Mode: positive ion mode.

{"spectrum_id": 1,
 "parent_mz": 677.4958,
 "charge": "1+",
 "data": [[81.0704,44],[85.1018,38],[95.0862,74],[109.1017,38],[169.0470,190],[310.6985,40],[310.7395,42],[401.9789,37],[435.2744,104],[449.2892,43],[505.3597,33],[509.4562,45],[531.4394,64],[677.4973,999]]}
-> Tentative composition C38H70NaO8+. tR 666 s.
Peaks:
  81.0704: C6H9+
  85.1018: C6H13+
  95.0862: C7H11+
  109.1017: C8H13+
  169.0470: C6H10NaO4+
  435.2744: C23H40NaO6+
  449.2892: C24H42NaO6+
  531.4394: C32H60NaO4+
  677.4973: C38H70NaO8+ precursor

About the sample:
MS platform: Q Exactive
Run details: run type: blank
Project: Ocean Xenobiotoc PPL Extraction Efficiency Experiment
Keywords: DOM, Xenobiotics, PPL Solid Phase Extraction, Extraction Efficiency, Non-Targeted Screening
